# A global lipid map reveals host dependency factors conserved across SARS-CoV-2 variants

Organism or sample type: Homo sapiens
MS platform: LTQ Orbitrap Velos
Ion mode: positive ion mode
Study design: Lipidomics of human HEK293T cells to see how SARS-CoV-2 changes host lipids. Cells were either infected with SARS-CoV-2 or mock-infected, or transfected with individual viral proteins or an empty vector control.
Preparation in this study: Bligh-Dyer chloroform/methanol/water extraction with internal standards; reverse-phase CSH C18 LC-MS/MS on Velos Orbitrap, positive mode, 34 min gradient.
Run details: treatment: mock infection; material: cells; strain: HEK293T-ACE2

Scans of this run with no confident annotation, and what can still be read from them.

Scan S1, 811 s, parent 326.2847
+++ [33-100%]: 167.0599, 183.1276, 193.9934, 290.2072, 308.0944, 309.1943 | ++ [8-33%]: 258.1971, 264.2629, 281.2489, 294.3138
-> Best ion formula, uncertain: C23H36N+. This scan alone may not settle the call. Some main peaks are unassigned, so the spectrum may be mixed.

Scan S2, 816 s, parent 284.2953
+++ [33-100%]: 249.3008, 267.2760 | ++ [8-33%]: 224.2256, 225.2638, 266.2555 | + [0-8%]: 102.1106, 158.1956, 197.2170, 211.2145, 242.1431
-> Best ion formula, uncertain: C18H38NO+. Some main peaks are unassigned, so the spectrum may be mixed.

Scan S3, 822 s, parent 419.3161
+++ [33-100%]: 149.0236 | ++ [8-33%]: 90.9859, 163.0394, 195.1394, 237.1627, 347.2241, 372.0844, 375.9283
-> Best ion formula, uncertain: C26H43O4+. Class: Benzene and substituted derivatives.
Fragment ions: m/z 149.0236 C8H5O3+; m/z 163.0394 C9H7O3+; m/z 195.1394 C12H19O2+
Candidates for C26H42O4 [M+H]+, with the chance of each: Octyl decyl phthalate, CCCCCCCCCCOC(=O)c1ccccc1C(=O)OCCCCCCCC, p=0.09; Diisononyl phthalate, CC(C)CCCCCCOC(=O)c1ccccc1C(=O)OCCCCCCC(C)C, p=0.04; bis(2-ethylheptyl) benzene-1,2-dicarboxylate, CCCCCC(CC)COC(=O)c1ccccc1C(=O)OCC(CC)CCCCC, p=0.04; 2-O-heptadecyl 1-O-methyl benzene-1,2-dicarboxylate, CCCCCCCCCCCCCCCCCOC(=O)c1ccccc1C(=O)OC, p=0.03; other, p=0.80

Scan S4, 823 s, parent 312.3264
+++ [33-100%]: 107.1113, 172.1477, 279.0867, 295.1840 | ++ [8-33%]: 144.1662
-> Best ion formula, uncertain: C20H42NO+. This scan alone may not settle the call. Some main peaks are unassigned, so the spectrum may be mixed.

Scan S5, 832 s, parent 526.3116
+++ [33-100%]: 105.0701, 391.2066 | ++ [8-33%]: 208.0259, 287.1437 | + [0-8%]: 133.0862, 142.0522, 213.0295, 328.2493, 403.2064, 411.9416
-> Fragments with one fitting formula: 133.0862 C6H13O3+, 105.0701 C8H9+.

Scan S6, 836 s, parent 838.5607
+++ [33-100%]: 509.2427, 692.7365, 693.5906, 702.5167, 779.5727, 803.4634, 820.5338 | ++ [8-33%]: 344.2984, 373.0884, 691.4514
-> Best ion formula, uncertain: C46H81NO10P+. This scan alone may not settle the call.

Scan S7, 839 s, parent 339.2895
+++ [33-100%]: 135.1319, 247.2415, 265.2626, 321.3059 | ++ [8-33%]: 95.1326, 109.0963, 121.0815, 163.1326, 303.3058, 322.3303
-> Best ion formula, uncertain: C21H39O3+. This scan alone may not settle the call. Some main peaks are unassigned, so the spectrum may be mixed.

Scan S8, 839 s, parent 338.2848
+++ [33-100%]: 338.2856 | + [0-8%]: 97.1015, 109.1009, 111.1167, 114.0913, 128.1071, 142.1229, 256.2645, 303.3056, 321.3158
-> Fragments with one fitting formula: 128.1071 C7H14NO+, 114.0913 C6H12NO+, 111.1167 C8H15+, 109.1009 C8H13+, 97.1015 C7H13+.

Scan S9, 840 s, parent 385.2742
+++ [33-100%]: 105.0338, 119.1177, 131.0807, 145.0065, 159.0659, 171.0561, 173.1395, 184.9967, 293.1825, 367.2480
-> Best ion formula, uncertain: C25H37O3+. Some main peaks are unassigned, so the spectrum may be mixed.

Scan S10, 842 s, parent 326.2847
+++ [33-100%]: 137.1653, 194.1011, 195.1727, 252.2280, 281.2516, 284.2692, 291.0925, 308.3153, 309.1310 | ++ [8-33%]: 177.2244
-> Best ion formula, uncertain: C23H36N+. This scan alone may not settle the call. Some main peaks are unassigned, so the spectrum may be mixed.

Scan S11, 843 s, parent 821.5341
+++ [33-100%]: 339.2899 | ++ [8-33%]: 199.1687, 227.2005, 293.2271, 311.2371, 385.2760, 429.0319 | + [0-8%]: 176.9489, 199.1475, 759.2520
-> Likely formula C46H77O10P ([M+H]+, ion C46H78O10P+).
Fragment ions: m/z 199.1687 C12H23O2+; m/z 227.2005 C14H27O2+; m/z 293.2271 C22H29+; m/z 311.2371 C22H31O+; m/z 339.2899 C21H39O3+; m/z 385.2760 C25H37O3+

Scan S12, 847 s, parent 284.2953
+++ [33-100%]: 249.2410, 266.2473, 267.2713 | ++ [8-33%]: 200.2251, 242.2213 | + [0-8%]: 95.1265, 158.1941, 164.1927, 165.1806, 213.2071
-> Best ion formula, uncertain: C18H38NO+.

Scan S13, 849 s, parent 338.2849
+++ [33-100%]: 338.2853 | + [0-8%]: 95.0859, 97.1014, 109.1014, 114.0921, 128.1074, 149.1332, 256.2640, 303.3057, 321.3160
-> Fragments with one fitting formula: 149.1332 C11H17+, 128.1074 C7H14NO+, 114.0921 C6H12NO+, 109.1014 C8H13+, 97.1014 C7H13+, 95.0859 C7H11+.

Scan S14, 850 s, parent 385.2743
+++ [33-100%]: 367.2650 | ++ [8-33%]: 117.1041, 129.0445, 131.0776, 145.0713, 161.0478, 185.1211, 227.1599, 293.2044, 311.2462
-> Best ion formula, uncertain: C25H37O3+. Some main peaks are unassigned, so the spectrum may be mixed.

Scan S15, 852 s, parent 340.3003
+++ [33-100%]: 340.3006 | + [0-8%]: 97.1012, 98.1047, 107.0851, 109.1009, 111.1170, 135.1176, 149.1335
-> Best ion formula, uncertain: C24H38N+.
Fragment ions: m/z 97.1012 C7H13+; m/z 107.0851 C8H11+; m/z 109.1009 C8H13+; m/z 111.1170 C8H15+; m/z 135.1176 C10H15+; m/z 149.1335 C11H17+; m/z 340.3006 precursor

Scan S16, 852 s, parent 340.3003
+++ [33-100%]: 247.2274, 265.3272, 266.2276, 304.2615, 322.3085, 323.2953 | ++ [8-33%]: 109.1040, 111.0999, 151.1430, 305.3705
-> Best ion formula, uncertain: C24H38N+. This scan alone may not settle the call. Some main peaks are unassigned, so the spectrum may be mixed.

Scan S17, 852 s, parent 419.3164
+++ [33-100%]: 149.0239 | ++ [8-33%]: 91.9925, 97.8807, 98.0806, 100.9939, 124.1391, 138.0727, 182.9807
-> Best ion formula, uncertain: C26H43O4+.

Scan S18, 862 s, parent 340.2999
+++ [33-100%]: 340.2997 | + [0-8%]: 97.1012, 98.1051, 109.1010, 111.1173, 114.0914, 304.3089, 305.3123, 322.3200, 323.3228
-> Best ion formula, uncertain: C24H38N+. This scan alone may not settle the call.

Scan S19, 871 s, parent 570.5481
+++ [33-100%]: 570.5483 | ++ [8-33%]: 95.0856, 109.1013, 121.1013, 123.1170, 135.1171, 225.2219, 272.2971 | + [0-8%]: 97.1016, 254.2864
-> Fragments with one fitting formula: 135.1171 C10H15+, 123.1170 C9H15+, 121.1013 C9H13+, 109.1013 C8H13+, 97.1016 C7H13+, 95.0856 C7H11+.

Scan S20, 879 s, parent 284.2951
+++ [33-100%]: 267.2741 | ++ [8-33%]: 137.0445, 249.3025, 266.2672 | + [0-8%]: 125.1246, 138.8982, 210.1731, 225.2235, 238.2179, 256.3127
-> Best ion formula, uncertain: C18H38NO+. Some main peaks are unassigned, so the spectrum may be mixed.

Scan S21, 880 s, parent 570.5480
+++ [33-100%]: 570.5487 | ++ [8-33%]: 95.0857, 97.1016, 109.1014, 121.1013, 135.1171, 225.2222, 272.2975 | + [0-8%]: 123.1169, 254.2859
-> Fragments with one fitting formula: 135.1171 C10H15+, 123.1169 C9H15+, 121.1013 C9H13+, 109.1014 C8H13+, 97.1016 C7H13+, 95.0857 C7H11+.

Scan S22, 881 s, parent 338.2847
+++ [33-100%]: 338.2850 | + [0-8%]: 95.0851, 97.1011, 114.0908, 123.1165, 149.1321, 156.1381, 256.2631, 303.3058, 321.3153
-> Fragments with one fitting formula: 123.1165 C9H15+, 97.1011 C7H13+.

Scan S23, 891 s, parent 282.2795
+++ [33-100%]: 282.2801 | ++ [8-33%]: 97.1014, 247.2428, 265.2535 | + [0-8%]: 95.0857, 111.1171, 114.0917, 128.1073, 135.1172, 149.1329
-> Tentatively the lipid FA 18:1 amide (C18H35NO, [M+H]+).
Fragment ions: m/z 95.0857 C7H11+; m/z 97.1014 C7H13+; m/z 111.1171 C8H15+; m/z 114.0917 C6H12NO+; m/z 128.1073 C7H14NO+; m/z 135.1172 C10H15+; m/z 149.1329 C11H17+; m/z 247.2428 C18H31+; m/z 265.2535 C18H33O+; m/z 282.2801 precursor

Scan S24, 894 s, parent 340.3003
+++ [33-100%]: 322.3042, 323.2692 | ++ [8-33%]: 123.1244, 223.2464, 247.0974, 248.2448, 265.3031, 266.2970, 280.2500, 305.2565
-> Ion formula C24H38N+; adduct and structure open. This scan alone may not settle the call. Some main peaks are unassigned, so the spectrum may be mixed.

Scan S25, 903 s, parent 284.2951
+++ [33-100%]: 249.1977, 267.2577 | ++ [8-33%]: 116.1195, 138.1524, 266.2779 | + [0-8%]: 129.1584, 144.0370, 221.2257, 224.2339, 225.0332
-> Best ion formula, uncertain: C18H38NO+.

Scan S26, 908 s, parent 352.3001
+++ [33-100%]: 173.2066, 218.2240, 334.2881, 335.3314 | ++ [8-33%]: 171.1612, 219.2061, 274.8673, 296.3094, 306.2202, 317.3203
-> No annotation.

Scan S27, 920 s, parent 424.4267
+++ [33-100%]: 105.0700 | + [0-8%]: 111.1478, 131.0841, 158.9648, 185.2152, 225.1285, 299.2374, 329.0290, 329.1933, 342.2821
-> Fragments with one fitting formula: 105.0700 C8H9+. Candidate ion formulas, none certain: C26H54N3O+ (score 0.12, explains 41%).

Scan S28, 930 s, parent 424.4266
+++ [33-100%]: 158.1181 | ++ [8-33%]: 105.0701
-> Fragments with one fitting formula: 158.1181 C8H16NO2+, 105.0701 C8H9+.

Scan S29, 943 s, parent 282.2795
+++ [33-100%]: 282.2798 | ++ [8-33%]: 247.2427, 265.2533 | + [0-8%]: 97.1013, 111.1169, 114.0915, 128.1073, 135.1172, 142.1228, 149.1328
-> Tentatively the lipid FA 18:1 amide (C18H35NO, [M+H]+).
Fragment ions: m/z 97.1013 C7H13+; m/z 111.1169 C8H15+; m/z 114.0915 C6H12NO+; m/z 128.1073 C7H14NO+; m/z 135.1172 C10H15+; m/z 142.1228 C8H16NO+; m/z 149.1328 C11H17+; m/z 247.2427 C18H31+; m/z 265.2533 C18H33O+; m/z 282.2798 precursor

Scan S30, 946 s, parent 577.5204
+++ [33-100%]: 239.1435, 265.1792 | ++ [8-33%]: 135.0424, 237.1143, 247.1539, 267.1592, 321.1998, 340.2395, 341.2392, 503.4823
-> Ion formula C37H69O4+; adduct and structure open. This scan alone may not settle the call.
